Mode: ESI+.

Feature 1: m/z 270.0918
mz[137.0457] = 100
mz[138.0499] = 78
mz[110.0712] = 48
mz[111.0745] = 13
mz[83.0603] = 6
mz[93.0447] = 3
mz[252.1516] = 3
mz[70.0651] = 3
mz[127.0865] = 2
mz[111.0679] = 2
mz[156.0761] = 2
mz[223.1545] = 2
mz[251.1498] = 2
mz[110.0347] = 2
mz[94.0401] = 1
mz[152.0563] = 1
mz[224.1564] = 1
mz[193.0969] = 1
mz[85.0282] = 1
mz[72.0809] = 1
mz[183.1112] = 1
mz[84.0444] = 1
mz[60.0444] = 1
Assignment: [M+H]+ of C10H12N4O5; best candidate, uncertain: Inosine, O=c1nc[nH]c2c1ncn2C1OC(CO)C(O)C1O. The selected precursor is its M+1 isotope peak. Confidence 0.52. Elutes at 1.1 min.

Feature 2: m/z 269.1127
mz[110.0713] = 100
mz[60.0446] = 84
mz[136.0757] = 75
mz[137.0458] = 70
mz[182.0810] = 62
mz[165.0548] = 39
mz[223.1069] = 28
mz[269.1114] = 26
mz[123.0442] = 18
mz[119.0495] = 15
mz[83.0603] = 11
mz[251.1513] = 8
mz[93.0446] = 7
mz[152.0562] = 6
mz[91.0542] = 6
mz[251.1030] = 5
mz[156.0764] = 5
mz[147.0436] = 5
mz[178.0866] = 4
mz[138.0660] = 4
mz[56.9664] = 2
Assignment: Tentatively Ser-Tyr, NC(CO)C(=O)NC(Cc1ccc(O)cc1)C(=O)O or a related isomer (C12H16N2O5, [M+H]+). Likely class: Carboxylic acids and derivatives. Confidence 0.54. Elutes at 1.2 min.
Ranked candidates for C12H16N2O5 [M+H]+: 54% Ser-Tyr, NC(CO)C(=O)NC(Cc1ccc(O)cc1)C(=O)O | 46% none of these
Peak assignments: m/z 269.1114 precursor | m/z 251.1030 C12H15N2O4+ (H2O lost) | m/z 223.1069 C11H15N2O3+ (CH2O2 lost) | m/z 182.0810 C9H12NO3+ (C3H5NO2 lost) | m/z 165.0548 C9H9O3+ | m/z 147.0436 C9H7O2+ | m/z 136.0757 C8H10NO+ | m/z 123.0442 C7H7O2+ | m/z 119.0495 C8H7O+ | m/z 93.0446 C5H5N2+ | m/z 91.0542 C7H7+ | m/z 83.0603 C4H7N2+ | m/z 60.0446 C2H6NO+

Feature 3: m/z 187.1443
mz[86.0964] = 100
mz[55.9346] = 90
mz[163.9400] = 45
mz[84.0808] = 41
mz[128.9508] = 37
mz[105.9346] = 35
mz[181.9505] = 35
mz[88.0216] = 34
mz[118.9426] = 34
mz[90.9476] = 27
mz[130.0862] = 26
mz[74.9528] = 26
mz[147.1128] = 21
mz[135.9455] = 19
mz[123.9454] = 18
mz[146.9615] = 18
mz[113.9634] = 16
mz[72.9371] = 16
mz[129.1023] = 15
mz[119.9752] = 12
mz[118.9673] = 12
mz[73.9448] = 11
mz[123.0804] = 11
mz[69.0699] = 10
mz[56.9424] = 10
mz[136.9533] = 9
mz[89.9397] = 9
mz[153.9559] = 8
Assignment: The ion is C9H19N2O2+. This scan alone may not settle the call. Some main peaks are unassigned, so the spectrum may be mixed. Elutes at 1.4 min.

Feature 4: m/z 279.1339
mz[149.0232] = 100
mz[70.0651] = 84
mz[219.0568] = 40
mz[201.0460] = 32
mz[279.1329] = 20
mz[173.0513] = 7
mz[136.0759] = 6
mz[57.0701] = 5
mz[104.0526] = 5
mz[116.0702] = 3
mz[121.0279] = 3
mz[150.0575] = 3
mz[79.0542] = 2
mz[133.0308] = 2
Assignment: Tentative composition C14H19N2O4+. Confidence 0.61. Elutes at 1.5 min.
Peak assignments: m/z 279.1329 precursor | m/z 149.0232 C8H5O3+ | m/z 136.0759 C8H10NO+ | m/z 70.0651 C4H8N+ | m/z 57.0701 C4H9+

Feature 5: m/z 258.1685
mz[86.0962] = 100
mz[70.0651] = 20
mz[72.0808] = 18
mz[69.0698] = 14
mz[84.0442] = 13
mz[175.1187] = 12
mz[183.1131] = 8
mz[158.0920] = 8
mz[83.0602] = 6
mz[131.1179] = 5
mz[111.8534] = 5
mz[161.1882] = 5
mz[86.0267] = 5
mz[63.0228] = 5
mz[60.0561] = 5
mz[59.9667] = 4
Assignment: Low-mass fragments fit 86.0962 C5H12N+, 84.0442 C4H6NO+, 83.0602 C4H7N2+, 72.0808 C4H10N+, 70.0651 C4H8N+, 69.0698 C5H9+. Commonly read as 86.0962 (leucine or isoleucine immonium), 70.0651 (proline immonium), though other structures fit. Elutes at 1.9 min.

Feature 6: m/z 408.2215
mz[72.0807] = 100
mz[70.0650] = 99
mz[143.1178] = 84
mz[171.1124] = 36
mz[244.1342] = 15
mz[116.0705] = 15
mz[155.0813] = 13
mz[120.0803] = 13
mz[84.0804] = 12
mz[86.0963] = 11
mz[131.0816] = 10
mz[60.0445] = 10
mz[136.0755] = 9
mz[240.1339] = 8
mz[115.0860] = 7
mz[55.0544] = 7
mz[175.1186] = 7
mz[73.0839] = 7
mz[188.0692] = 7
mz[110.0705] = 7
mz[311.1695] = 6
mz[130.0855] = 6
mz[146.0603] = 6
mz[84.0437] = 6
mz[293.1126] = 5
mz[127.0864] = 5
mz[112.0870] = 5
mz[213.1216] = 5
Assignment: Low-mass fragments fit 171.1124 C8H15N2O2+, 155.0813 C7H11N2O2+, 143.1178 C7H15N2O+, 136.0755 C8H10NO+, 131.0816 C5H11N2O2+, 127.0864 C6H11N2O+, 120.0803 C8H10N+, 116.0705 C5H10NO2+, 115.0860 C5H11N2O+, 112.0870 C5H10N3+, 110.0705 C5H8N3+, 86.0963 C5H12N+, 84.0804 C5H10N+, 84.0437 C4H6NO+, 72.0807 C4H10N+, 70.0650 C4H8N+, 60.0445 C2H6NO+, 55.0544 C4H7+. Commonly read as 70.0650 (proline immonium), though other structures fit. Elutes at 3.1 min.

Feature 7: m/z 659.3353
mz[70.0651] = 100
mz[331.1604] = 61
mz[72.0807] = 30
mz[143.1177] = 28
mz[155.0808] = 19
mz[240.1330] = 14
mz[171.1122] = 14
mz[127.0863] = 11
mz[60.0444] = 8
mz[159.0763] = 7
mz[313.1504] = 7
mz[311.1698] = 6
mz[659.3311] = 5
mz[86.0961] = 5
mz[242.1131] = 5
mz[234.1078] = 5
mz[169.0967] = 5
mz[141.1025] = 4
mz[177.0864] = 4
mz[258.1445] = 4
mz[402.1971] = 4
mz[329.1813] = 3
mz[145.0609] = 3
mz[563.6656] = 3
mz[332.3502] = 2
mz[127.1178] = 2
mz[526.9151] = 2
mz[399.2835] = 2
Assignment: Low-mass fragments fit 159.0763 C6H11N2O3+, 143.1177 C7H15N2O+, 127.0863 C6H11N2O+, 72.0807 C4H10N+, 70.0651 C4H8N+, 60.0444 C2H6NO+. Commonly read as 70.0651 (proline immonium), though other structures fit. Elutes at 3.3 min.

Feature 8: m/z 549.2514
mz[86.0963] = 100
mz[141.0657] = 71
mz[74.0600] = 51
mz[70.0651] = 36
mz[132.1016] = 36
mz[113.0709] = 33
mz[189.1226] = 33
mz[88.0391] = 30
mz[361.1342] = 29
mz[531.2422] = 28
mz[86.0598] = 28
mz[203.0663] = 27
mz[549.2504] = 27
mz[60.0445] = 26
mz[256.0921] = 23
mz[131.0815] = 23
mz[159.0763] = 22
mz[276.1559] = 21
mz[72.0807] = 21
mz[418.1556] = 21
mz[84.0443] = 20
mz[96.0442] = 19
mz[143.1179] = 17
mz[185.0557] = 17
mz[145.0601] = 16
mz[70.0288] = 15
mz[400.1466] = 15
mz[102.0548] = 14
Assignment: Tentative composition C21H37N6O11+. Confidence 0.55. Elutes at 3.3 min.
Ranked candidates for C21H36N6O11 [M+H]+: 14% CCC(C)C(NC(=O)CNC(=O)C(NC(=O)CN)C(C)O)C(=O)NC(CO)C(=O)NC(CC(=O)O)C(=O)O | 86% none of these
Peak assignments: m/z 549.2504 precursor | m/z 531.2422 C21H35N6O10+ (H2O lost) | m/z 418.1556 C15H24N5O9+ | m/z 400.1466 C15H22N5O8+ | m/z 361.1342 C13H21N4O8+ | m/z 276.1559 C11H22N3O5+ | m/z 256.0921 C10H14N3O5+ | m/z 189.1226 C8H17N2O3+ | m/z 185.0557 C7H9N2O4+ | m/z 159.0763 C6H11N2O3+ | m/z 145.0601 C5H9N2O3+ | m/z 143.1179 C7H15N2O+ | m/z 141.0657 C6H9N2O2+ | m/z 132.1016 C6H14NO2+ | m/z 131.0815 C5H11N2O2+ | m/z 113.0709 C5H9N2O+ | m/z 102.0548 C4H8NO2+ | m/z 96.0442 C5H6NO+ | m/z 88.0391 C3H6NO2+ | m/z 86.0963 C5H12N+ | m/z 86.0598 C4H8NO+ | m/z 84.0443 C4H6NO+ | m/z 74.0600 C3H8NO+ | m/z 72.0807 C4H10N+ | m/z 70.0651 C4H8N+ | m/z 70.0288 C3H4NO+ | m/z 60.0445 C2H6NO+

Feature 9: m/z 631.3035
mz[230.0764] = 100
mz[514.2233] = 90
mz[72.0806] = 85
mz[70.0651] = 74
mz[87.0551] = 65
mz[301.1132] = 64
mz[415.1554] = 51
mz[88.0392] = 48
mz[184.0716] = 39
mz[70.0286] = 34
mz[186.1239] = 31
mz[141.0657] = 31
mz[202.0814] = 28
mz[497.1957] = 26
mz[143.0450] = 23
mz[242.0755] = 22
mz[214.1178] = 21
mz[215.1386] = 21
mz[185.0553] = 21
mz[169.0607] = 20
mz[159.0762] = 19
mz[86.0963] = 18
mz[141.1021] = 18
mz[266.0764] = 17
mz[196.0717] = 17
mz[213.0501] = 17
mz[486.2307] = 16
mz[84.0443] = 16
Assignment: Low-mass fragments fit 169.0607 C7H9N2O3+, 159.0762 C6H11N2O3+, 143.0450 C5H7N2O3+, 141.1021 C7H13N2O+, 141.0657 C6H9N2O2+, 88.0392 C3H6NO2+, 87.0551 C3H7N2O+, 86.0963 C5H12N+, 84.0443 C4H6NO+, 72.0806 C4H10N+, 70.0651 C4H8N+, 70.0286 C3H4NO+. Commonly read as 84.0443 (glutamate or glutamine fragment), 70.0651 (proline immonium), though other structures fit. Elutes at 3.4 min.

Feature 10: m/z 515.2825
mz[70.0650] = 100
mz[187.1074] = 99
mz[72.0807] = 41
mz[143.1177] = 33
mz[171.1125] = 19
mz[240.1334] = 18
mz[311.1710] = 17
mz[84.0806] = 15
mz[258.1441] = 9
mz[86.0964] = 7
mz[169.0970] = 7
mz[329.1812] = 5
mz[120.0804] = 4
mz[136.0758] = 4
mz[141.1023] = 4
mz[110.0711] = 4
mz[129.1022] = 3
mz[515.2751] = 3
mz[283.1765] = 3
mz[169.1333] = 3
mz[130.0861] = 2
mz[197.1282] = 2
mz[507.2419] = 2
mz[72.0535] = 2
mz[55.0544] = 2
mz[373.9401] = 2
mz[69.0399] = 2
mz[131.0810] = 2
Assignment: Tentative composition C22H39N6O8+. Confidence 0.55. Elutes at 3.4 min.
Peak assignments: m/z 329.1812 C14H25N4O5+ | m/z 311.1710 C14H23N4O4+ | m/z 258.1441 C11H20N3O4+ | m/z 240.1334 C11H18N3O3+ | m/z 187.1074 C8H15N2O3+ | m/z 171.1125 C8H15N2O2+ | m/z 169.0970 C8H13N2O2+ | m/z 143.1177 C7H15N2O+ | m/z 136.0758 C8H10NO+ | m/z 120.0804 C8H10N+ | m/z 86.0964 C5H12N+ | m/z 84.0806 C5H10N+ | m/z 72.0807 C4H10N+ | m/z 70.0650 C4H8N+

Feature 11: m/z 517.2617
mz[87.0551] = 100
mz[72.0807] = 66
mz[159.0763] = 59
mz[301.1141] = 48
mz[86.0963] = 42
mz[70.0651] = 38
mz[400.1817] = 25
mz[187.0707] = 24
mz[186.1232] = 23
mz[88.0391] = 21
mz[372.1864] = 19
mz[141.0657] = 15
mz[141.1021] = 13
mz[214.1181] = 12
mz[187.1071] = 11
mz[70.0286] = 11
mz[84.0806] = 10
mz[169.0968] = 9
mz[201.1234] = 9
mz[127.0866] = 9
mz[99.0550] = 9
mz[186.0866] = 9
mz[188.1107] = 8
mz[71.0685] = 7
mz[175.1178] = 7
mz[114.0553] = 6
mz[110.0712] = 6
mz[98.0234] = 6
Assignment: Tentative composition C21H37N6O9+. This spectrum alone may not be enough to confirm it. Confidence 0.60. Elutes at 3.5 min.
Peak assignments: m/z 400.1817 C16H26N5O7+ | m/z 372.1864 C15H26N5O6+ | m/z 301.1141 C11H17N4O6+ | m/z 214.1181 C9H16N3O3+ | m/z 201.1234 C9H17N2O3+ | m/z 187.1071 C8H15N2O3+ | m/z 187.0707 C7H11N2O4+ | m/z 186.1232 C8H16N3O2+ | m/z 186.0866 C7H12N3O3+ | m/z 175.1178 C6H15N4O2+ | m/z 169.0968 C8H13N2O2+ | m/z 159.0763 C6H11N2O3+ | m/z 141.1021 C7H13N2O+ | m/z 141.0657 C6H9N2O2+ | m/z 127.0866 C6H11N2O+ | m/z 114.0553 C5H8NO2+ | m/z 110.0712 C5H8N3+ | m/z 99.0550 C4H7N2O+ | m/z 98.0234 C4H4NO2+ | m/z 88.0391 C3H6NO2+ | m/z 87.0551 C3H7N2O+ | m/z 86.0963 C5H12N+ | m/z 84.0806 C5H10N+ | m/z 72.0807 C4H10N+ | m/z 70.0651 C4H8N+ | m/z 70.0286 C3H4NO+

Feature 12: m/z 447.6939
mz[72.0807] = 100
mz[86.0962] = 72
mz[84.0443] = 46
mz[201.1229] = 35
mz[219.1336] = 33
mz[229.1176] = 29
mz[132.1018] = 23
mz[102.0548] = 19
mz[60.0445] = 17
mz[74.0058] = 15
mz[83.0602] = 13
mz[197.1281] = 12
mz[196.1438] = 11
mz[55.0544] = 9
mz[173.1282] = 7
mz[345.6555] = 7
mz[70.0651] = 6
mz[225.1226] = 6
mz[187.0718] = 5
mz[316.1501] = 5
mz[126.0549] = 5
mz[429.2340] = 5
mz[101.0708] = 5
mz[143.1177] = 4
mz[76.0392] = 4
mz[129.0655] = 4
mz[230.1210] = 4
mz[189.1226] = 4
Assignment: Low-mass fragments fit 173.1282 C8H17N2O2+, 132.1018 C6H14NO2+, 102.0548 C4H8NO2+, 86.0962 C5H12N+, 84.0443 C4H6NO+, 83.0602 C4H7N2+, 72.0807 C4H10N+, 70.0651 C4H8N+, 60.0445 C2H6NO+, 55.0544 C4H7+. Commonly read as 86.0962 (leucine or isoleucine immonium), 84.0443 (glutamate or glutamine fragment), though other structures fit. Elutes at 3.7 min.

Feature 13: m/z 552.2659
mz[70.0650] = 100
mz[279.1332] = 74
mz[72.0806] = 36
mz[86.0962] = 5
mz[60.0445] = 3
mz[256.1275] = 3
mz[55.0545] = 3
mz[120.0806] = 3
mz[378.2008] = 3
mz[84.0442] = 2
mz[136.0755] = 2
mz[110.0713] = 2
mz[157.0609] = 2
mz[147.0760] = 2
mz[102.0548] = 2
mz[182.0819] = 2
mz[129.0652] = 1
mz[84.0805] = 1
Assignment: Tentative composition C25H38N5O9+. Confidence 0.58. Elutes at 3.7 min.
Peak assignments: m/z 279.1332 C14H19N2O4+ | m/z 86.0962 C5H12N+ | m/z 72.0806 C4H10N+ | m/z 70.0650 C4H8N+

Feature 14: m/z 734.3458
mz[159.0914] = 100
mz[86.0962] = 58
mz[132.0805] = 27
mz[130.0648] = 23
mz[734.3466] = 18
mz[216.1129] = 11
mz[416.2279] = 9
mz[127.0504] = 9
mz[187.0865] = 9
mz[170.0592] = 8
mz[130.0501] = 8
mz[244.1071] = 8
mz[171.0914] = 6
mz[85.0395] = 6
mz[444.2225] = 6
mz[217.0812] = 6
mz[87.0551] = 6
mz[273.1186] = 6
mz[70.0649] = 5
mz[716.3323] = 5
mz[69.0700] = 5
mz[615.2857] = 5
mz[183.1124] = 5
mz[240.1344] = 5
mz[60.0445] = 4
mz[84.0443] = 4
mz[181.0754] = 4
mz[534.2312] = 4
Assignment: Candidate ion formulas, none certain: C31H52N5O15+ (100% of fragment height). Low-mass fragments fit 171.0914 C11H11N2+, 159.0914 C10H11N2+, 132.0805 C9H10N+, 130.0648 C9H8N+, 130.0501 C5H8NO3+, 127.0504 C5H7N2O2+, 87.0551 C3H7N2O+, 86.0962 C5H12N+, 85.0395 C3H5N2O+, 70.0649 C4H8N+. Commonly read as 159.0914 (tryptophan immonium), 130.0648 (indole methylene), 86.0962 (leucine or isoleucine immonium), though other structures fit. Elutes at 3.8 min.

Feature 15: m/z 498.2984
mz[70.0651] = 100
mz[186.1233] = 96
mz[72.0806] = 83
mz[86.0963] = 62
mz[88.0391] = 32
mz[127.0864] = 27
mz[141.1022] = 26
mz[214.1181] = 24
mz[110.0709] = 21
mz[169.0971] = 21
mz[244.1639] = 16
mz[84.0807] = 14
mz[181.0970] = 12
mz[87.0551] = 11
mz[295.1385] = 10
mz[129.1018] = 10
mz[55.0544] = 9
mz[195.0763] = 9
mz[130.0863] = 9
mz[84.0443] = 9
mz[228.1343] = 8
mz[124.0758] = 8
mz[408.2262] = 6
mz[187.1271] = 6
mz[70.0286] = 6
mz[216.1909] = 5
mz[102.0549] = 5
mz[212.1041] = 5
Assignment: Candidate ion formulas, none certain: C25H44N3O5S+ (93% of fragment height). Low-mass fragments fit 169.0971 C8H13N2O2+, 141.1022 C7H13N2O+, 130.0863 C6H12NO2+, 129.1018 C6H13N2O+, 127.0864 C6H11N2O+, 124.0758 C7H10NO+, 110.0709 C5H8N3+, 102.0549 C4H8NO2+, 88.0391 C3H6NO2+, 87.0551 C3H7N2O+, 86.0963 C5H12N+, 84.0807 C5H10N+, 84.0443 C4H6NO+, 72.0806 C4H10N+, 70.0651 C4H8N+, 70.0286 C3H4NO+, 55.0544 C4H7+. Commonly read as 110.0709 (histidine immonium), 86.0963 (leucine or isoleucine immonium), 70.0651 (proline immonium), though other structures fit. Elutes at 4.0 min.

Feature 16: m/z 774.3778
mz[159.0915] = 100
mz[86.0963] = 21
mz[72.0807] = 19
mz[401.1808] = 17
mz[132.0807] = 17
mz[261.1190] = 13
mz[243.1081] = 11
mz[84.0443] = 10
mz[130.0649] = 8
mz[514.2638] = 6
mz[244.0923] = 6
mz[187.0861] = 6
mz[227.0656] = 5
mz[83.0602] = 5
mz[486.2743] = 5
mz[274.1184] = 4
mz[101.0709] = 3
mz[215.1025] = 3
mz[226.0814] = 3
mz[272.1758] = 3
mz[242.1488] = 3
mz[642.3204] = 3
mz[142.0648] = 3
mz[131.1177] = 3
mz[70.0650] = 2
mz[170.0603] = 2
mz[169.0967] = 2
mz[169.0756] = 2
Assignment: Low-mass fragments fit 159.0915 C10H11N2+, 132.0807 C9H10N+, 130.0649 C9H8N+, 86.0963 C5H12N+, 84.0443 C4H6NO+, 72.0807 C4H10N+. Commonly read as 159.0915 (tryptophan immonium), 86.0963 (leucine or isoleucine immonium), though other structures fit. Elutes at 4.0 min.

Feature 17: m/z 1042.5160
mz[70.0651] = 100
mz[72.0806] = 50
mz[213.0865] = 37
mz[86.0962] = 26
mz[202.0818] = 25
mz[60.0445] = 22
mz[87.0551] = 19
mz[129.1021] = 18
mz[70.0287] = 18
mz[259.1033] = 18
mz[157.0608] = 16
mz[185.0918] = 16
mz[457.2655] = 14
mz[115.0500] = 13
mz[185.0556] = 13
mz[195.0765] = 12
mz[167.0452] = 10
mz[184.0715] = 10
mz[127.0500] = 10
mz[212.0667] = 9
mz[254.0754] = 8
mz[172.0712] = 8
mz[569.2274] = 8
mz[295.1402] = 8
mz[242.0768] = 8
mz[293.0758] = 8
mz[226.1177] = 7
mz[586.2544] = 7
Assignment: Low-mass fragments fit 172.0712 C6H10N3O3+, 157.0608 C6H9N2O3+, 129.1021 C6H13N2O+, 127.0500 C5H7N2O2+, 115.0500 C4H7N2O2+, 87.0551 C3H7N2O+, 86.0962 C5H12N+, 72.0806 C4H10N+, 70.0651 C4H8N+, 70.0287 C3H4NO+, 60.0445 C2H6NO+. Commonly read as 70.0651 (proline immonium), though other structures fit. Elutes at 4.2 min.

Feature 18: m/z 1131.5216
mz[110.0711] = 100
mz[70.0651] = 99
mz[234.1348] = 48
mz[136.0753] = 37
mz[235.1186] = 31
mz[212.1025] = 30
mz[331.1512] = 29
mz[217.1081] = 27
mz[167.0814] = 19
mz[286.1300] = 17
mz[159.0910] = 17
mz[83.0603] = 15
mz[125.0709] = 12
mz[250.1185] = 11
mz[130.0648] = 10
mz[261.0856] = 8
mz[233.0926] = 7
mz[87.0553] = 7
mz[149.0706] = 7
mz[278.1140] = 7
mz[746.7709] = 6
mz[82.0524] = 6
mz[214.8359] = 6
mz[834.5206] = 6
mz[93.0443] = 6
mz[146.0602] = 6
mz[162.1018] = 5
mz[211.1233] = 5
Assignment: Low-mass fragments fit 167.0814 C8H11N2O2+, 162.1018 C9H12N3+, 159.0910 C10H11N2+, 136.0753 C8H10NO+, 130.0648 C9H8N+, 125.0709 C6H9N2O+, 110.0711 C5H8N3+, 93.0443 C5H5N2+, 87.0553 C3H7N2O+, 83.0603 C4H7N2+, 70.0651 C4H8N+. Commonly read as 159.0910 (tryptophan immonium), 136.0753 (tyrosine immonium), 110.0711 (histidine immonium), though other structures fit. Elutes at 4.2 min.

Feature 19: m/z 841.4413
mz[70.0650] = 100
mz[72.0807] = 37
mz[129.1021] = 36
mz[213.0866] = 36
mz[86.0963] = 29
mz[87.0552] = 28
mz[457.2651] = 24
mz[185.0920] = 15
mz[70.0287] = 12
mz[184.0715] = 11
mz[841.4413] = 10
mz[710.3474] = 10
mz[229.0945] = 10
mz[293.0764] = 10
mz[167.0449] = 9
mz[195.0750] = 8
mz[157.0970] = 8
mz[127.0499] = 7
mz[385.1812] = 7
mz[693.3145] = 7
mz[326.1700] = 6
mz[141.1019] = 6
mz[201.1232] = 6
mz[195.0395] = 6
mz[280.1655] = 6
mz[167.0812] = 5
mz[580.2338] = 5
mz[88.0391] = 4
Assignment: Low-mass fragments fit 167.0812 C8H11N2O2+, 157.0970 C7H13N2O2+, 141.1019 C7H13N2O+, 129.1021 C6H13N2O+, 127.0499 C5H7N2O2+, 87.0552 C3H7N2O+, 86.0963 C5H12N+, 72.0807 C4H10N+, 70.0650 C4H8N+, 70.0287 C3H4NO+. Commonly read as 70.0650 (proline immonium), though other structures fit. Elutes at 4.2 min.

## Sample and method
Organism: Mus musculus
Mass spectrometer: Q Exactive
Data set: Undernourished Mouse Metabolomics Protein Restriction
